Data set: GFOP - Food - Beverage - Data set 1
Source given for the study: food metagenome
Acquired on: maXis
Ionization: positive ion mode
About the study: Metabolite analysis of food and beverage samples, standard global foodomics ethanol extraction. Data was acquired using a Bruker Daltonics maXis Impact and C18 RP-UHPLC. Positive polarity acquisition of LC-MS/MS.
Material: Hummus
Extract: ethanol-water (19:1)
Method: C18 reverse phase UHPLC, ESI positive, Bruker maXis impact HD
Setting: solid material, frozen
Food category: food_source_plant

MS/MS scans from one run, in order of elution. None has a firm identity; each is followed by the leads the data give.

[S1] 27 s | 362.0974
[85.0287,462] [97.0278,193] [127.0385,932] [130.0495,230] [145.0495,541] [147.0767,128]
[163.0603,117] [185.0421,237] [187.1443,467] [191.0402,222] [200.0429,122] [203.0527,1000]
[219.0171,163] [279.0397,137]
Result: Losses from the precursor: C6H10O5 to 200.0429. Low-mass fragments fit 147.0767 C5H11N2O3+, 130.0495 C5H8NO3+, 85.0287 C4H5O2+. Formula: undetermined. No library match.

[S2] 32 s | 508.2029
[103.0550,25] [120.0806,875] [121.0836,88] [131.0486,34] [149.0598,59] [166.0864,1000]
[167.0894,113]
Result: Ion formula probably C21H34NO13+. This ion alone may not settle the call. Confidence 0.69.
Peak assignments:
  120.0806 C8H10N+
  149.0598 C9H9O2+
  166.0864 C9H12NO2+

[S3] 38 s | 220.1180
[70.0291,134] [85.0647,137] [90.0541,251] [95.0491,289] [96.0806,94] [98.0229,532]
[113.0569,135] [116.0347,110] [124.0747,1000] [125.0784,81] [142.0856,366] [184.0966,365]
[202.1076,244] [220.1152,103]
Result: Best structure, with high confidence: pantothenic acid, CC(C)(CO)C(O)C(=O)NCCC(=O)O (C9H17NO5, [M+H]+). Likely class: Organooxygen compounds. Confidence 0.95.
Possible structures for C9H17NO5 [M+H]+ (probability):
  95% pantothenic acid, CC(C)(CO)C(O)C(=O)NCCC(=O)O
  5% not listed
Peak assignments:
  70.0291 C3H4NO+
  85.0647 C5H9O+
  90.0541 C3H8NO2+
  95.0491 C6H7O+
  96.0806 C6H10N+
  98.0229 C4H4NO2+
  116.0347 C4H6NO3+ from *C(=O)NCCC(=O)O
  142.0856 C7H12NO2+ (loss of C2H6O3)
  184.0966 C9H14NO3+ (loss of 2 H2O)
  202.1076 C9H16NO4+ (loss of H2O)

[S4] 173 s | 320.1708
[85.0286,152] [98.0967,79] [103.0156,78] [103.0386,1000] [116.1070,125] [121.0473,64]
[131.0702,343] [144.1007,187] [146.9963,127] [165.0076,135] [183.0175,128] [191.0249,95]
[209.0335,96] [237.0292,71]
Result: Likely formula C14H25NO7 ([M+H]+, ion C14H26NO7+). This scan alone may not settle the call. Confidence 0.72.
Peak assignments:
  85.0286 C4H5O2+
  98.0967 C6H12N+
  103.0386 C4H7O3+
  116.1070 C6H14NO+
  131.0702 C6H11O3+

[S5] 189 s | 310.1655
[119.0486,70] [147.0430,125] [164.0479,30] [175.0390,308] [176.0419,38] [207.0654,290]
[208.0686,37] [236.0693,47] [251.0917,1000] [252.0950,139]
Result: Ion formula probably C16H24NO5+. Likely class: Cinnamic acids and derivatives. This scan alone may not settle the call. Confidence 0.86.
Peak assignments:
  119.0486 C8H7O+
  147.0430 C9H7O2+
  207.0654 C11H11O4+
  251.0917 C13H15O5+ (loss of C3H9N)

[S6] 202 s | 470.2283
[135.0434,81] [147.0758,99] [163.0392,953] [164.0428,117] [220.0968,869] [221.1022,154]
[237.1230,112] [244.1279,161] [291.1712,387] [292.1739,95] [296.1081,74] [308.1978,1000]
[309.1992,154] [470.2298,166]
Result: Tentatively NCCCN(CCCCNC(=O)C=Cc1ccc(O)c(O)c1)C(=O)C=Cc1ccc(O)c(O)c1 or a related isomer (C25H31N3O6, [M+H]+). Confidence 0.52.
Possible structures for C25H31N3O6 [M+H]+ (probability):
  30% Di-caffeoyl-spermidine, O=C(C=Cc1ccc(O)c(O)c1)NCCCCNCCCNC(=O)C=Cc1ccc(O)c(O)c1
  11% NCCCCN(CCCNC(=O)C=Cc1ccc(O)c(O)c1)C(=O)C=Cc1ccc(O)c(O)c1
  6% NCCCN(CCCCNC(=O)C=Cc1ccc(O)c(O)c1)C(=O)C=Cc1ccc(O)c(O)c1
  53% not listed
Peak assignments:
  135.0434 C8H7O2+
  147.0758 C5H11N2O3+
  163.0392 C9H7O3+
  220.0968 C12H14NO3+
  237.1230 C12H17N2O3+
  244.1279 C10H18N3O4+
  291.1712 C16H23N2O3+
  308.1978 C16H26N3O3+
  470.2298 C25H32N3O6+ precursor

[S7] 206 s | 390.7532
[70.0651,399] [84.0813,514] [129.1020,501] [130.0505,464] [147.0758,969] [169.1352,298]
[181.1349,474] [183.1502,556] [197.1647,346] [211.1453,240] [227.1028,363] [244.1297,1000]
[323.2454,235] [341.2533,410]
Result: Low-mass fragments fit 147.0758 C5H11N2O3+, 130.0505 C5H8NO3+, 84.0813 C5H10N+, 70.0651 C4H8N+. Possible markers: 84.0813 (lysine or pipecolate immonium), 70.0651 (proline immonium). Formula: undetermined. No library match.

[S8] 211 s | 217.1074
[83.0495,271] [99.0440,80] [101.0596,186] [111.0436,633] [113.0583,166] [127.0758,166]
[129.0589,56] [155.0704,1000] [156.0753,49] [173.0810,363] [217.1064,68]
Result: [M+H]+ of C10H16O5; best candidate, uncertain: Lactone G (AA-DEG), O=C1CCCCC(=O)OCCOCCO1. Confidence 0.61.
Possible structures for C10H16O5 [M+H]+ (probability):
  61% Lactone G (AA-DEG), O=C1CCCCC(=O)OCCOCCO1
  39% not listed
Peak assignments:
  83.0495 C5H7O+
  99.0440 C5H7O2+
  101.0596 C5H9O2+
  111.0436 C6H7O2+
  127.0758 C7H11O2+ (loss of C3H6O3)
  155.0704 C8H11O3+ (loss of C2H6O2)
  173.0810 C8H13O4+ (loss of C2H4O)
  217.1064 C10H17O5+ precursor

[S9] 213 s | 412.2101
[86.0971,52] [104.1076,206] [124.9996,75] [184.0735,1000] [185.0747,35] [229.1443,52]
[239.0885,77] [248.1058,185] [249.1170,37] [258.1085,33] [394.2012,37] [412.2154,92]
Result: Tentatively the lipid LPC 9:1;O (C17H34NO8P, [M+H]+). Confidence 0.51.
Peak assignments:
  86.0971 C5H12N+
  104.1076 C5H14NO+
  124.9996 C2H6O4P+
  184.0735 C5H15NO4P+
  229.1443 C12H21O4+
  248.1058 C10H19NO4P+

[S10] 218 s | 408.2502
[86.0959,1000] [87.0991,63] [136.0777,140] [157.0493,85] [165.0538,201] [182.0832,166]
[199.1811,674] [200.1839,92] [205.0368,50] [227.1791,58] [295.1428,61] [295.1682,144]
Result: Tentatively Ile-Ile-Tyr, CCC(C)C(N)C(=O)NC(C(=O)NC(Cc1ccc(O)cc1)C(=O)O)C(C)CC or a related isomer (C21H33N3O5, [M+H]+). Likely class: Polypeptides. Confidence 0.53.
Possible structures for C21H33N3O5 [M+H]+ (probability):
  14% Ile-Ile-Tyr, CCC(C)C(N)C(=O)NC(C(=O)NC(Cc1ccc(O)cc1)C(=O)O)C(C)CC
  8% Ile-Leu-Tyr, CCC(C)C(N)C(=O)NC(CC(C)C)C(=O)NC(Cc1ccc(O)cc1)C(=O)O
  6% Leu-Leu-Tyr, CC(C)CC(N)C(=O)NC(CC(C)C)C(=O)NC(Cc1ccc(O)cc1)C(=O)O
  6% Leu-Ile-Tyr, CCC(C)C(NC(=O)C(N)CC(C)C)C(=O)NC(Cc1ccc(O)cc1)C(=O)O
  66% not listed
Peak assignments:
  86.0959 C5H12N+
  157.0493 C7H9O4+
  165.0538 C9H9O3+
  182.0832 C12H10N2+•
  199.1811 C11H23N2O+
  227.1791 C17H23+
  295.1428 C18H19N2O2+
  295.1682 C20H23O2+

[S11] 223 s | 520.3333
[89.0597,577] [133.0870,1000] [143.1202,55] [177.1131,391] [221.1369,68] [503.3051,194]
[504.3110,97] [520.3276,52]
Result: Best structure, with high confidence: undecaethylene glycol, OCCOCCOCCOCCOCCOCCOCCOCCOCCOCCOCCO (C22H46O12, [M+NH4]+). Confidence 0.94.
Possible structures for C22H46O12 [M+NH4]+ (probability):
  94% undecaethylene glycol, OCCOCCOCCOCCOCCOCCOCCOCCOCCOCCOCCO
  6% not listed
Peak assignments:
  89.0597 C4H9O2+ from *CCOCCO
  177.1131 C8H17O4+ from *CCOCCOCCOCCO
  503.3051 C22H47O12+ (loss of NH3)
  520.3276 C22H50NO12+ precursor

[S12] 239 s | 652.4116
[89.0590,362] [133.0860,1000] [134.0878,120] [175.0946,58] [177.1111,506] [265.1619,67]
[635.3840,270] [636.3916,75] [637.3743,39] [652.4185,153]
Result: Likely HO-PEG14-OH, OCCOCCOCCOCCOCCOCCOCCOCCOCCOCCOCCOCCOCCOCCO (C28H58O15, [M+NH4]+). Likely class: Organooxygen compounds. Confidence 0.85.
Possible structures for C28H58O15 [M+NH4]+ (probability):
  85% HO-PEG14-OH, OCCOCCOCCOCCOCCOCCOCCOCCOCCOCCOCCOCCOCCOCCO
  15% not listed
Peak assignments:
  89.0590 C4H9O2+ from *CCOCCO
  133.0860 C6H13O3+ from *CCOCCOCCO
  177.1111 C8H17O4+ from *CCOCCOCCOCCO
  635.3840 C28H59O15+ (loss of NH3)
  652.4185 C28H62NO15+ precursor

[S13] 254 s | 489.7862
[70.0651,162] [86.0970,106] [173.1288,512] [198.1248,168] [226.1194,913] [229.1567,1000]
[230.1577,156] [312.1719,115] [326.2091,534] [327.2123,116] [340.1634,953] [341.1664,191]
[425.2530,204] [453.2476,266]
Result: Low-mass fragments fit 86.0970 C5H12N+, 70.0651 C4H8N+. Possible markers: 70.0651 (proline immonium). Formula: undetermined. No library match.

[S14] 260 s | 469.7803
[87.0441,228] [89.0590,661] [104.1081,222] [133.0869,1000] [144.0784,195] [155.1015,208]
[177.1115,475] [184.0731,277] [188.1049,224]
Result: Low-mass fragments fit 89.0590 C4H9O2+, 87.0441 C4H7O2+. Possible markers: 89.0590 (polyethylene glycol unit). Formula: undetermined. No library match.

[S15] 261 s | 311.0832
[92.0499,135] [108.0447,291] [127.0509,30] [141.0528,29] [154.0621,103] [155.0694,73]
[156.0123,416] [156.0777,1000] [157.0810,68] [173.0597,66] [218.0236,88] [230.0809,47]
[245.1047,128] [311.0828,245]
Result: Likely Sulfadimethoxine, COc1cc(NS(=O)(=O)c2ccc(N)cc2)nc(OC)n1 (C12H14N4O4S, [M+H]+). Confidence 0.79.
Possible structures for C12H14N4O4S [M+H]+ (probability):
  79% Sulfadimethoxine, COc1cc(NS(=O)(=O)c2ccc(N)cc2)nc(OC)n1
  9% sulphamoprine, COc1cc(OC)nc(NS(=O)(=O)c2ccc(N)cc2)n1
  5% Sulfadoxine, COc1ncnc(NS(=O)(=O)c2ccc(N)cc2)c1OC
  7% not listed
Peak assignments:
  92.0499 C6H6N+ from *c1ccc(N)cc1
  108.0447 C6H6NO+
  154.0621 C8H10O3+•
  155.0694 C8H11O3+
  156.0123 C6H6NO2S+ from *S(=O)(=O)c1ccc(N)cc1
  218.0236 C6H8N3O4S+ from *S(=O)(=O)Nc1cc(OC)nc(OC)n1
  311.0828 C12H15N4O4S+ precursor

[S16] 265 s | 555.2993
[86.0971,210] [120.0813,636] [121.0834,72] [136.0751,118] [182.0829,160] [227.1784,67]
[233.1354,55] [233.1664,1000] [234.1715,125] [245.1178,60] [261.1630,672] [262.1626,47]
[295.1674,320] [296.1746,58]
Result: Low-mass fragments fit 120.0813 C8H10N+, 86.0971 C5H12N+. Possible markers: 120.0813 (phenylalanine immonium), 86.0971 (leucine or isoleucine immonium). Formula: undetermined. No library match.

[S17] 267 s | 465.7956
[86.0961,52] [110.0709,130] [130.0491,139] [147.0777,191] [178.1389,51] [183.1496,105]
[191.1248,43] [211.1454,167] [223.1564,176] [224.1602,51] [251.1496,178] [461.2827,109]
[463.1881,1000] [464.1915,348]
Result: Low-mass fragments fit 130.0491 C5H8NO3+, 110.0709 C5H8N3+, 86.0961 C5H12N+. Formula: undetermined. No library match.

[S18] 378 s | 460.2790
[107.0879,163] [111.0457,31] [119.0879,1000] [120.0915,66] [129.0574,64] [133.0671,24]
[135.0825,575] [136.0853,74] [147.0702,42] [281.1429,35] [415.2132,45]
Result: Ion formula probably C21H44NNaO6P+. This ion alone may not settle the call. Much of the strong signal is not assigned to this ion.

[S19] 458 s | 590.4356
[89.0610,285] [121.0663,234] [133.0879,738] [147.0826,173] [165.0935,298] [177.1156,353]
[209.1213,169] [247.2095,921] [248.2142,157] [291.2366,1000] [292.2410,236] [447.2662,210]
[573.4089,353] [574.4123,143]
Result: Losses from the precursor: NH3 to 573.4089. Formula: undetermined. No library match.

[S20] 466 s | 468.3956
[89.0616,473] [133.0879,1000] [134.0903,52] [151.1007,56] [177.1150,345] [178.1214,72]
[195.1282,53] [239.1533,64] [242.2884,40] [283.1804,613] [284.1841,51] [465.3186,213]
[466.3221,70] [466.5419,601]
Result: Ion formula probably C30H50N3O+. This ion alone may not settle the call. Confidence 0.60.
Peak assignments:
  239.1533 C16H19N2+
  283.1804 C18H23N2O+

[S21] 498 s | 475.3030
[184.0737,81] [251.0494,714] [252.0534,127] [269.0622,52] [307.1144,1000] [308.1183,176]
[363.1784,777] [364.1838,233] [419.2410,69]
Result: Ion formula probably C26H44NaO6+. This ion alone may not settle the call. Confidence 0.57.
Peak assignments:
  307.1144 C14H20NaO6+
  363.1784 C18H28NaO6+
  419.2410 C22H36NaO6+ (loss of C4H8)

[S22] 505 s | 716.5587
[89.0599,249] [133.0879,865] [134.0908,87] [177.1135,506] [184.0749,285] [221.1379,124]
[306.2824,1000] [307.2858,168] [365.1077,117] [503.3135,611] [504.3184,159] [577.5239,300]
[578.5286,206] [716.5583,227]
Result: Ion formula probably C40H79NO7P+.

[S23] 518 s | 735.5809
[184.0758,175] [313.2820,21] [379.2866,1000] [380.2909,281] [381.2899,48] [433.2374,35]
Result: The ion is C42H80NaO8+.

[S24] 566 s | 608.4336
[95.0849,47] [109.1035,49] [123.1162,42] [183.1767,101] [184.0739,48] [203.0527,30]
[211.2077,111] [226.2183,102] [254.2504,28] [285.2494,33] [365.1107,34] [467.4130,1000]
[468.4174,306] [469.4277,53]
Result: Losses from the precursor: C2H8NO4P to 467.4130. Formula candidates: C38H58NO5+ (56% of fragment height). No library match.

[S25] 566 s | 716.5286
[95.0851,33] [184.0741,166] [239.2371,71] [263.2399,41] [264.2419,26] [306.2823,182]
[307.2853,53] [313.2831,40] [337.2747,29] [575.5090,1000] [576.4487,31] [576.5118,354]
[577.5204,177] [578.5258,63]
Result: The ion is C39H75NO8P+.

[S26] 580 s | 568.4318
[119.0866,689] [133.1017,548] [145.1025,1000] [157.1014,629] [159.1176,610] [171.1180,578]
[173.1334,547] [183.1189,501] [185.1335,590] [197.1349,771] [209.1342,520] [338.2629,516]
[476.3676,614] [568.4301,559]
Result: Low-mass fragments fit 159.1176 C12H15+, 157.1014 C12H13+, 133.1017 C10H13+. Formula: undetermined. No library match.

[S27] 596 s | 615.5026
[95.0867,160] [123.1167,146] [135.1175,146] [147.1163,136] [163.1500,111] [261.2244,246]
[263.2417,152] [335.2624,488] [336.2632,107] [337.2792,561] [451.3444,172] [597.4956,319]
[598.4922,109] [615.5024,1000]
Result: Low-mass fragments fit 147.1163 C11H15+, 135.1175 C10H15+, 123.1167 C9H15+. Formula: undetermined. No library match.

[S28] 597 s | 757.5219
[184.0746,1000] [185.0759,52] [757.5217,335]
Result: Ion formula probably C41H75NO9P+. The selected precursor is its M+1 isotope peak.

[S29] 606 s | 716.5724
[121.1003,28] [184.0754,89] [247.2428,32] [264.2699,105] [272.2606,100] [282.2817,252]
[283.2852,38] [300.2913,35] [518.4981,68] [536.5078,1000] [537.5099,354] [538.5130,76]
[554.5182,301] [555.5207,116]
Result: Ion formula probably C40H78NO9+. This scan alone may not settle the call.
